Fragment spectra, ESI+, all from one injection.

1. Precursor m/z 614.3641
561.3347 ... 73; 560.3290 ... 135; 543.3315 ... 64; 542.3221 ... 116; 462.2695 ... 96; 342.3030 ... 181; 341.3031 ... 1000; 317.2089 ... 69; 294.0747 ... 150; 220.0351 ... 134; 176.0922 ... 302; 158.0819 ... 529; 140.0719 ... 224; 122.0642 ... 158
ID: Best ion formula, uncertain: C28H57NO11P+. Another ion of the same compound would help confirm this. Estimated probability 0.60. RT = 7.1 min.
Assigned peaks: 543.3315 C25H52O10P+; 342.3030 C20H40NO3+; 294.0747 C10H17NO7P+; 176.0922 C7H14NO4+; 158.0819 C7H12NO3+; 140.0719 C7H10NO2+

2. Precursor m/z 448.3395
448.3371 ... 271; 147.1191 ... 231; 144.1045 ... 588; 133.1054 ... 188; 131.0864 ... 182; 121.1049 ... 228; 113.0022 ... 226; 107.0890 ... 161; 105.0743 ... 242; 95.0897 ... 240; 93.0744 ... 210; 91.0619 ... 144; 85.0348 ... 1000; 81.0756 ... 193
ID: The ion is C27H46NO4+. This scan alone may not settle the call. Much of the strong signal is not assigned to this ion. RT = 7.1 min

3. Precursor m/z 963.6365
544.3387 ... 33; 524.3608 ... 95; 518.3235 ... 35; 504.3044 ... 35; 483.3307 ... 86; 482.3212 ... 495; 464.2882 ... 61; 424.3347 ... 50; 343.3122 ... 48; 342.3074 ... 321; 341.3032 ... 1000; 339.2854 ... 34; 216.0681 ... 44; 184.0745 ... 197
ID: Best ion formula, uncertain: C46H97N2O14P2+. RT = 7.1 min

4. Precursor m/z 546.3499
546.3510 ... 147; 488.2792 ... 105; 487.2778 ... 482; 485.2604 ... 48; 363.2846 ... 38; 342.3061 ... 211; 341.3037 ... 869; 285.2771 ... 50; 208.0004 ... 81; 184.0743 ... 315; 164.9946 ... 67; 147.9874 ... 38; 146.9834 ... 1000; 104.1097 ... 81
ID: Best ion formula, uncertain: C26H54NNaO7P+. This scan alone may not settle the call. RT = 7.1 min

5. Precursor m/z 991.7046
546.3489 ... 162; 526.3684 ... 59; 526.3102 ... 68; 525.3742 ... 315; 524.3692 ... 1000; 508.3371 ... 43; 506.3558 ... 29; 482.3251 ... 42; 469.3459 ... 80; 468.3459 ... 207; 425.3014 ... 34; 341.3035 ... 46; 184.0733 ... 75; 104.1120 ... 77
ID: Best ion formula, uncertain: C56H100N2O10P+. Another ion of the same compound would help confirm this. Much of the strong signal is not assigned to this ion. RT = 7.3 min

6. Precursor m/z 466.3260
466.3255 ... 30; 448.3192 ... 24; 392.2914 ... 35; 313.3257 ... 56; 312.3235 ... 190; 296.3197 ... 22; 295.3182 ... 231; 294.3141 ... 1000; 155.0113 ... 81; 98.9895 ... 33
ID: The ion is C23H49NO6P+. This scan alone may not settle the call. RT = 7.4 min

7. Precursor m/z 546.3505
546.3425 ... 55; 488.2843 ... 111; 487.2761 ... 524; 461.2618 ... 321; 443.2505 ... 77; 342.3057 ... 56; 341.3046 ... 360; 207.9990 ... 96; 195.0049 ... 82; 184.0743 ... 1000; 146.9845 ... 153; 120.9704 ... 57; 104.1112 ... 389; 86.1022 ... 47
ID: The ion is C26H54NNaO7P+. RT = 7.4 min

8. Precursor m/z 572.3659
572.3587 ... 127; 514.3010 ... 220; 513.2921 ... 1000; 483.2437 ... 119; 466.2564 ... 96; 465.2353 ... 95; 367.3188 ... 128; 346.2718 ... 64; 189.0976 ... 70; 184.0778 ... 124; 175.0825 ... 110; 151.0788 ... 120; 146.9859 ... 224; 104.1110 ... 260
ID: The ion is C28H56NNaO7P+. This scan alone may not settle the call. RT = 7.4 min

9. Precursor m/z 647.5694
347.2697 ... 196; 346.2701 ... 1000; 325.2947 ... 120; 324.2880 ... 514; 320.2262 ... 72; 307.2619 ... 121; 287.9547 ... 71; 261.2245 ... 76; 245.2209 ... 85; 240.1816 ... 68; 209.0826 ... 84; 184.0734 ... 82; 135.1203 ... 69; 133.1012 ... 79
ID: Best ion formula, uncertain: C40H75N2O4+. This scan alone may not settle the call. Much of the strong signal is not assigned to this ion. RT = 7.4 min

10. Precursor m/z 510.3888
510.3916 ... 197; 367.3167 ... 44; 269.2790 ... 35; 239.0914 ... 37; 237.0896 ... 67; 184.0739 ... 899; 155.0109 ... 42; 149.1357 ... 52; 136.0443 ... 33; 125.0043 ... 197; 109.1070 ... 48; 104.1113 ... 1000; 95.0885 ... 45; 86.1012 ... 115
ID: The ion is C26H57NO6P+. This scan alone may not settle the call. Much of the strong signal is not assigned to this ion. RT = 7.4 min

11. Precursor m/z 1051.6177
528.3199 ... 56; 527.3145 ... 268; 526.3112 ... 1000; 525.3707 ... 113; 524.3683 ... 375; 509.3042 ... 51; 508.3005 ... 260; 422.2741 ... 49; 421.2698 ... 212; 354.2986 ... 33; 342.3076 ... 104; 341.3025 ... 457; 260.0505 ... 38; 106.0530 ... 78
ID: Best ion formula, uncertain: C48H97N2O18P2+. This scan alone may not settle the call. Much of the strong signal is not assigned to this ion. RT = 7.4 min

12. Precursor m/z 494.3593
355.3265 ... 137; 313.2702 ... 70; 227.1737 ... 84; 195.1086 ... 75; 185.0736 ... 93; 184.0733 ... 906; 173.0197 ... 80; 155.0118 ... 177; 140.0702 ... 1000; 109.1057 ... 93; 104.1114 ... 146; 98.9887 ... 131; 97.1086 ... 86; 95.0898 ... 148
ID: Best ion formula, uncertain: C25H53NO6P+. This scan alone may not settle the call. Estimated probability 0.74. RT = 7.4 min.
Assigned peaks: 184.0733 C5H15NO4P+; 155.0118 C3H8O5P+; 140.0702 C7H10NO2+

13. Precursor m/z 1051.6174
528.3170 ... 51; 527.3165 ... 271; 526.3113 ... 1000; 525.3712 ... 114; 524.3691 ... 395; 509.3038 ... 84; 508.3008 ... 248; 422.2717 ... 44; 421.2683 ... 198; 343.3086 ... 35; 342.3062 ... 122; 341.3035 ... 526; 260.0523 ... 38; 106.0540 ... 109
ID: Best ion formula, uncertain: C48H97N2O18P2+. This scan alone may not settle the call. Much of the strong signal is not assigned to this ion. RT = 7.5 min

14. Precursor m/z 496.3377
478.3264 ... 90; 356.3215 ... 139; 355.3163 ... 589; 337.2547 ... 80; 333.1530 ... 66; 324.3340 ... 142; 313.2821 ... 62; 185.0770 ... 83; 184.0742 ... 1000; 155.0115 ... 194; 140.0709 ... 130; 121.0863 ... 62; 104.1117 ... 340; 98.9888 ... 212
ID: The ion is C24H51NO7P+. RT = 7.5 min

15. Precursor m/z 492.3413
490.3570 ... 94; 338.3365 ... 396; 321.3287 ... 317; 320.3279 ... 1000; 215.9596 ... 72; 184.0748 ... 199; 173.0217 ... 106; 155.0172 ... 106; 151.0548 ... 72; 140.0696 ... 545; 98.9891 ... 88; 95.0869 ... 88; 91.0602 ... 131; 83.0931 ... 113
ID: Best ion formula, uncertain: C25H51NO6P+. RT = 7.5 min

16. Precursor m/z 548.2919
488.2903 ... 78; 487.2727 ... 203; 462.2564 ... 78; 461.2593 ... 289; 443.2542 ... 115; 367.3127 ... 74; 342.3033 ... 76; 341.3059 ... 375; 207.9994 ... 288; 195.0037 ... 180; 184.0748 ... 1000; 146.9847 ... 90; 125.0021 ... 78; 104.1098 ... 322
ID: Best ion formula, uncertain: C24H48NNaO9P+. Estimated probability 0.58. RT = 7.5 min.
Assigned peaks: 443.2542 C21H41NaO6P+; 341.3059 C21H41O3+; 207.9994 C3H8NNaO6P+; 195.0037 C3H9NaO6P+; 146.9847 C4H4O4P+

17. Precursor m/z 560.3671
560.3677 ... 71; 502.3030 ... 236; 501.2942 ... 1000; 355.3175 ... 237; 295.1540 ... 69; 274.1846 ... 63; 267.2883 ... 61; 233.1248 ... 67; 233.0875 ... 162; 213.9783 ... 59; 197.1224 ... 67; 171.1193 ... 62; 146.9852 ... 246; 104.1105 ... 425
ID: The ion is C27H56NNaO7P+. RT = 7.6 min

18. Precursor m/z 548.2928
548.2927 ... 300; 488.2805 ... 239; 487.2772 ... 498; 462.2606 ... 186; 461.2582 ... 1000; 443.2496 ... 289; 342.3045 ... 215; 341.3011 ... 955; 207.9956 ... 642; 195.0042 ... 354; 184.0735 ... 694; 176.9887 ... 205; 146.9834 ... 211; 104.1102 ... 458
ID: The ion is C24H48NNaO9P+. RT = 7.6 min

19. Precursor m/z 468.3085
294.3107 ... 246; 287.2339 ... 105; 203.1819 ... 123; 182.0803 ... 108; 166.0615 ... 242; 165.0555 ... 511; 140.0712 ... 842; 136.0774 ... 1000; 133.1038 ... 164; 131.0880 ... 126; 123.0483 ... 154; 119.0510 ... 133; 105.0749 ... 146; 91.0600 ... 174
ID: The ion is C29H42NO4+. Much of the strong signal is not assigned to this ion. RT = 7.6 min

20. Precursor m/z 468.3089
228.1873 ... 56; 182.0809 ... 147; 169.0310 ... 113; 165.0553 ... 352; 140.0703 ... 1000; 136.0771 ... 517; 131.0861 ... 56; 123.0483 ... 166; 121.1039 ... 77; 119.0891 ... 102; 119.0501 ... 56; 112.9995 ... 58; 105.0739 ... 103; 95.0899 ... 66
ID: Probably FA 20:4 amide of tyrosine, C29H41NO4, as [M+H]+. Estimated probability 0.76. RT = 7.6 min.
Assigned peaks: 182.0809 C9H12NO3+; 165.0553 C9H9O3+; 140.0703 C7H10NO2+; 136.0771 C8H10NO+; 131.0861 C10H11+; 119.0501 C8H7O+

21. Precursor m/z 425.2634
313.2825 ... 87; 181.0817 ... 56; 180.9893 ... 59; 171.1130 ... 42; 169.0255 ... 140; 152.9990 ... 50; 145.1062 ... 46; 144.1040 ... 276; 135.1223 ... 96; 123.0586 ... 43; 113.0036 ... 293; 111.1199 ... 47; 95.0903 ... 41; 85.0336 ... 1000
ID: Best ion formula, uncertain: C20H42O7P+. This scan alone may not settle the call. Much of the strong signal is not assigned to this ion. RT = 7.7 min

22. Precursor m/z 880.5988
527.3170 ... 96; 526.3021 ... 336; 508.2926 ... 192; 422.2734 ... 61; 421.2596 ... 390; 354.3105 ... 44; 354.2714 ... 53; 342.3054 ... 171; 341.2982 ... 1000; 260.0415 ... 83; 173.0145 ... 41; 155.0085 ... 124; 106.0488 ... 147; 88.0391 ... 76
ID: Best ion formula, uncertain: C49H87NO10P+. Estimated probability 0.64. RT = 7.8 min.
Assigned peaks: 527.3170 C28H48O7P+; 421.2596 C24H37O6+; 88.0391 C3H6NO2+

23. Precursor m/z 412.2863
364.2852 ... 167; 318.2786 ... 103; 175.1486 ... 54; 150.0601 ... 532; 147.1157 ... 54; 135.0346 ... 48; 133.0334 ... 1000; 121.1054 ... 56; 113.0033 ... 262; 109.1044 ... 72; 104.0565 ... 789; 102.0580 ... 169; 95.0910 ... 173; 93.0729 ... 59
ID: C23H42NO3S+; most likely C23H41NO3S as [M+H]+. No structure assigned. Much of the strong signal is not assigned to this ion. RT = 8.0 min

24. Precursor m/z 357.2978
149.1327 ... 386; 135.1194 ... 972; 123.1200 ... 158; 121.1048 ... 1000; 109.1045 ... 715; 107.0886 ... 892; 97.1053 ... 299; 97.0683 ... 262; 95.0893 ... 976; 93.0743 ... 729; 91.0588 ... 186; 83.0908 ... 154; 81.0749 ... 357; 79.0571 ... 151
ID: The ion is C21H41O4+. Much of the strong signal is not assigned to this ion. RT = 8.3 min

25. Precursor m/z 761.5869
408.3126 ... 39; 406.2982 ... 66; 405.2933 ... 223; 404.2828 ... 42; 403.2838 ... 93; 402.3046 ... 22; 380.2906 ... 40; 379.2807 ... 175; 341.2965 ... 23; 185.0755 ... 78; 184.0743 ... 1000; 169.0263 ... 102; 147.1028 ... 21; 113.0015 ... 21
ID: Tentatively the lipid PC 34:1 (C42H82NO8P, [M+H]+). What was isolated is the M+1 isotope of that ion. Estimated probability 0.51. RT = 8.5 min

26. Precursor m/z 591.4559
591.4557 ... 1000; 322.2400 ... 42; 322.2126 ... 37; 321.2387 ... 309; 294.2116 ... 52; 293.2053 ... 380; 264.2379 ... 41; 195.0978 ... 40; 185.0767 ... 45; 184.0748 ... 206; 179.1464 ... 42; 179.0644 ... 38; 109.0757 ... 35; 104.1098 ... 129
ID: Fragments with one fitting formula: 109.0757 C6H9N2+. RT = 8.6 min

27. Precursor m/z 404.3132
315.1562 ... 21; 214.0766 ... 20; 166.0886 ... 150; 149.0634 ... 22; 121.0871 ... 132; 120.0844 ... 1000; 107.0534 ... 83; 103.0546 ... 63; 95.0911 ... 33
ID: The ion is C25H42NO3+. This scan alone may not settle the call. Much of the strong signal is not assigned to this ion. RT = 8.6 min

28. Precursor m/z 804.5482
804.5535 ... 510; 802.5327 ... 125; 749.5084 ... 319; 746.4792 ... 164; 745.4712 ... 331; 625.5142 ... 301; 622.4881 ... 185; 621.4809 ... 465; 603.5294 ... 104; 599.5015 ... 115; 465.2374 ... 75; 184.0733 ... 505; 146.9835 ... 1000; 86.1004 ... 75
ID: The ion is C46H79NO8P+. This scan alone may not settle the call. RT = 8.8 min

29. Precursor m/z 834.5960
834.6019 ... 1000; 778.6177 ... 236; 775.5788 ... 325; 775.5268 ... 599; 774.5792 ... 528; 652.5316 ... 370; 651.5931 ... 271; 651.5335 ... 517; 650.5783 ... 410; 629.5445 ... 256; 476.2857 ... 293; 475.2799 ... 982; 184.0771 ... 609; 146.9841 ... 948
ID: Best ion formula, uncertain: C48H85NO8P+. Likely class: Glycerophospholipids. Estimated probability 0.77. RT = 8.8 min.
Assigned peaks: 834.6019 C48H85NO8P+ precursor; 775.5268 C45H76O8P+; 774.5792 C46H81NO6P+; 651.5931 C41H79O5+; 651.5335 C36H76O7P+; 184.0771 C12H10NO+; 146.9841 C4H4O4P+

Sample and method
Species: Mus musculus
Instrument: maXis 4G
Treatment: taurocholic acid gavage
Extract: methanol-water (7:3)
Material: ileum
Title: Bile acids gavage experiment
Keywords: bile acids, mice
